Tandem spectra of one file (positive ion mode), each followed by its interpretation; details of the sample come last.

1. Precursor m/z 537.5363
162.050 <4.42>; 175.035 <6.20>; 281.292 <15.83>; 282.279 <100.00> "C18H36NO+"; 283.282 <25.05>
284.284 <5.19>; 299.307 <13.73> "C18H39N2O+"
Interpretation: [M+H]+ of C34H68N2O2; a weak lead is N-[2-(hexadecanoylamino)ethyl]hexadecanamide, CCCCCCCCCCCCCCCC(=O)NCCNC(=O)CCCCCCCCCCCCCCC or something close to it. This scan alone may not settle the call. (p = 0.70). Observed at 673 s.
Candidates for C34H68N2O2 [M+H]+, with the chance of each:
  0.70 N-[2-(hexadecanoylamino)ethyl]hexadecanamide, CCCCCCCCCCCCCCCC(=O)NCCNC(=O)CCCCCCCCCCCCCCC
  0.30 not listed

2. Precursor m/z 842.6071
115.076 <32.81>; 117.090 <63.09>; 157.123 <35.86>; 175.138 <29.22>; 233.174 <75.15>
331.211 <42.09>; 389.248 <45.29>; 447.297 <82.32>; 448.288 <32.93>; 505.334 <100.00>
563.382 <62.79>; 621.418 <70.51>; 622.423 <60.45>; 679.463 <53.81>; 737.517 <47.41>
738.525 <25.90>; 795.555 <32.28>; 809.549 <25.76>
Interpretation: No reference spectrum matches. Formula: undetermined. Fragments with one fitting formula: 157.123 C9H17O2+, 115.076 C6H11O2+. Observed at 568 s.

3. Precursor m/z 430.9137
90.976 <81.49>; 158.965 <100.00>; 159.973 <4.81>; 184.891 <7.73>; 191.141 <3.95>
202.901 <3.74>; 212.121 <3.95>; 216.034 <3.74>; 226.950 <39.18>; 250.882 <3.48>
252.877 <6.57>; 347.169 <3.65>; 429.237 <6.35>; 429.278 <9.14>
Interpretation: Likely inorganic or metal-containing ion. (p = 0.80). Observed at 728 s.

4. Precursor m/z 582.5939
175.036 <13.33>; 256.849 <3.38>; 281.297 <48.10> "C18H37N2+"; 282.279 <100.00> "C18H36NO+"; 283.280 <29.32>
284.285 <11.51>; 299.307 <58.74> "C18H39N2O+"; 300.313 <11.78>; 310.310 <3.54>; 537.531 <9.05> "C34H69N2O2+ (C2H7N lost)"
538.542 <4.22>
Interpretation: [M+NH4]+ of C36H72N2O2; probably N-[2-(hexadecanoylamino)ethyl]octadecanamide, CCCCCCCCCCCCCCCCCC(=O)NCCNC(=O)CCCCCCCCCCCCCCC or a near isomer. (p = 0.70). Observed at 672 s.
Candidates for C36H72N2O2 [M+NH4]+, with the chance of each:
  0.70 N-[2-(hexadecanoylamino)ethyl]octadecanamide, CCCCCCCCCCCCCCCCCC(=O)NCCNC(=O)CCCCCCCCCCCCCCC
  0.30 not listed

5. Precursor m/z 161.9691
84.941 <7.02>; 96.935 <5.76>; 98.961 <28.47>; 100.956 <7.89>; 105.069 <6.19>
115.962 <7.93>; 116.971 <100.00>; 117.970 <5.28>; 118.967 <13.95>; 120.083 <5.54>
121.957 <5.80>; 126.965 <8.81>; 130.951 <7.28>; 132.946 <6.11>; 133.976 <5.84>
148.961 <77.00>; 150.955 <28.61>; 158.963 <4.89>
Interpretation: Likely inorganic or metal-containing ion. (p = 0.80). Observed at 731 s.

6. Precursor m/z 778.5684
115.076 <64.94> "C6H11O2+"; 117.090 <96.73> "C6H13O2+"; 157.122 <43.58> "C9H17O2+"; 175.134 <65.43>; 233.175 <100.00> "C12H25O4+"
291.216 <54.15>; 371.239 <42.14>; 409.273 <39.92>; 438.293 <48.95>; 447.291 <77.25>
496.330 <71.34>; 505.338 <73.34>; 525.351 <39.28>; 563.379 <68.02>; 583.394 <38.67>
621.422 <67.38> "C36H62O6P+"; 679.457 <69.24>; 737.507 <67.09>
Interpretation: Tentative composition C45H81NO7P+. This scan alone may not settle the call. (p = 0.53). Observed at 613 s.

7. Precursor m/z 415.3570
123.080 <4.90> "C8H11O+"; 151.075 <100.00> "C9H11O2+"; 152.078 <9.26>; 176.086 <5.07>; 177.090 <11.73> "C11H13O2+"
191.107 <36.57> "C12H15O2+"; 192.110 <3.43>; 205.123 <9.50> "C13H17O2+"
Interpretation: Ion C28H47O2+, likely [M+H]+ of C28H46O2; structure open. Class: Prenol lipids. (p = 0.70). Observed at 510 s.
Candidates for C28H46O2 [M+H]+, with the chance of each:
  0.28 CC(C)=CCCC(C)CCCC(C)CCCC1(C)CCc2cc(O)c(C)c(C)c2O1
  0.13 CC(C)=CCCC(C)CCCC(C)CCCC1(C)CCc2c(C)c(O)cc(C)c2O1
  0.59 not listed

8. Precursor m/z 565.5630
184.889 <5.23>; 207.174 <3.75>; 232.976 <3.90>; 263.965 <3.90>; 269.967 <3.55>
281.296 <6.99> "C18H37N2+"; 282.279 <100.00> "C18H36NO+"; 283.284 <12.06>; 284.284 <7.84>; 293.906 <3.55>
299.304 <22.20> "C18H39N2O+"; 300.321 <4.80>; 309.320 <5.74>; 310.311 <81.05> "C20H40NO+"; 311.315 <13.75>
327.336 <20.73> "C20H43N2O+"; 487.283 <3.75>; 565.563 <7.65> "C36H73N2O2+ precursor"
Interpretation: [M+H]+ of C36H72N2O2; probably N-[2-(hexadecanoylamino)ethyl]octadecanamide, CCCCCCCCCCCCCCCCCC(=O)NCCNC(=O)CCCCCCCCCCCCCCC or a near isomer. (p = 0.72). Observed at 537 s.
Candidates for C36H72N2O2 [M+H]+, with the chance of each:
  0.72 N-[2-(hexadecanoylamino)ethyl]octadecanamide, CCCCCCCCCCCCCCCCCC(=O)NCCNC(=O)CCCCCCCCCCCCCCC
  0.28 not listed

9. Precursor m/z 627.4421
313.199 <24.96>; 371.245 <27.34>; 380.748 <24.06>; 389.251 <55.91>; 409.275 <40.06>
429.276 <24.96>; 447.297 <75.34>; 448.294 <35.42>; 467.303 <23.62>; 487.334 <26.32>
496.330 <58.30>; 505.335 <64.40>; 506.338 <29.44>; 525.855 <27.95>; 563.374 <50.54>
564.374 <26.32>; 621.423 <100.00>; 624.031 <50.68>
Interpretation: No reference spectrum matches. Formula: undetermined. Observed at 597 s.

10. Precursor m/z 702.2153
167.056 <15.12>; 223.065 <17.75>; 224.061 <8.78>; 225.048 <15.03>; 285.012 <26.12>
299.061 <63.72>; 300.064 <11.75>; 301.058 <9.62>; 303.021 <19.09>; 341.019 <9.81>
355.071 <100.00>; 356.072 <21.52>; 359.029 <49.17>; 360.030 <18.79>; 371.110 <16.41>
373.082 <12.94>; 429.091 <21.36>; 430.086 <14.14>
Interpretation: Likely siloxane background ion. (p = 0.95). Observed at 558 s.

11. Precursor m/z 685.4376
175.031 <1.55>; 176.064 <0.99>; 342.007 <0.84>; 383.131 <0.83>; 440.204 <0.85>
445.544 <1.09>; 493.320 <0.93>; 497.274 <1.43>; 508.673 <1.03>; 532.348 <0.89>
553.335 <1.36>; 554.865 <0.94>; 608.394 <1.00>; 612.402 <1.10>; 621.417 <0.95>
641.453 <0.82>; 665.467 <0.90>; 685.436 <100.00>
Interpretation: Tentative composition C42H63NaO4P+. This scan alone may not settle the call. Observed at 645 s.

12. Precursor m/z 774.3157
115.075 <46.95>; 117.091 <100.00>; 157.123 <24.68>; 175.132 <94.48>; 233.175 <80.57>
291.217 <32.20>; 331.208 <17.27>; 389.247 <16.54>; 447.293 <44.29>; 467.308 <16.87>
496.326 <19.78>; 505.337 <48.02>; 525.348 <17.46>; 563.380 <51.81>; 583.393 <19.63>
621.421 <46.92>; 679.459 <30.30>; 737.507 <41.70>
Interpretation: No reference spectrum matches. Formula: undetermined. Fragments with one fitting formula: 157.123 C9H17O2+. Observed at 683 s.

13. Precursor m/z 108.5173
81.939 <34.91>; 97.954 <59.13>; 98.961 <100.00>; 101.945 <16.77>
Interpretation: Likely inorganic or metal-containing ion. (p = 0.80). Observed at 732 s.

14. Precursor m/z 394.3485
95.073 <0.93>; 105.072 <1.22>; 106.064 <0.90>; 134.096 <18.92> "C9H12N+"; 135.098 <1.67>
136.105 <0.90>; 175.073 <1.23>; 175.113 <1.12>; 177.162 <1.04> "C13H21+"; 184.893 <1.63>
250.160 <1.10>; 251.166 <2.56>; 253.095 <0.91>; 322.255 <22.79> "C23H32N+ (C5H12 lost)"; 323.214 <1.01>
323.256 <7.24>; 324.254 <1.63>; 394.348 <100.00> "C28H44N+ precursor"
Interpretation: [M+H]+ of C28H43N; probably DODPA, CC(C)(C)CC(C)(C)c1ccc(Nc2ccc(C(C)(C)CC(C)(C)C)cc2)cc1 or a near isomer. Class: Benzene and substituted derivatives. This scan alone may not settle the call. (p = 0.74). Observed at 582 s.
Candidates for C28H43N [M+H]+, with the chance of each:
  0.43 DODPA, CC(C)(C)CC(C)(C)c1ccc(Nc2ccc(C(C)(C)CC(C)(C)C)cc2)cc1
  0.09 CCCCCC(C)(C)c1ccc(Nc2ccc(C(C)(C)CCCCC)cc2)cc1
  0.03 CCCC(C)C(C)(C)c1ccc(Nc2ccc(C(C)(C)C(C)CCC)cc2)cc1
  0.45 not listed

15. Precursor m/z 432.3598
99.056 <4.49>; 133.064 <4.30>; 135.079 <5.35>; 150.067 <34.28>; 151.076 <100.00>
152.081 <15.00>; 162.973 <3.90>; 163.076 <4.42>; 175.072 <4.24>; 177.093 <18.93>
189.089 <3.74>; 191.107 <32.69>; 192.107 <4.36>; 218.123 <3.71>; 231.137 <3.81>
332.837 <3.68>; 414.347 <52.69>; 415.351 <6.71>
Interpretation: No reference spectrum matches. Formula candidates: C26H46N3O2+ 0.34; C24H51NO3P+ 0.15. Neutral losses: H2O to 414.347. Observed at 511 s.

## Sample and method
Sample origin: Mus musculus
Mass spectrometer: impact
Study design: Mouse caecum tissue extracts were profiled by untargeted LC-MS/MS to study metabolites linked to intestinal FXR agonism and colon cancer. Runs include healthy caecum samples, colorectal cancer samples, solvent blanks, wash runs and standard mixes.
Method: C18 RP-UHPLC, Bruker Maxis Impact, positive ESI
Health: healthy
Extract: methanol-water (1:1)
Material: caecum tissue
Study: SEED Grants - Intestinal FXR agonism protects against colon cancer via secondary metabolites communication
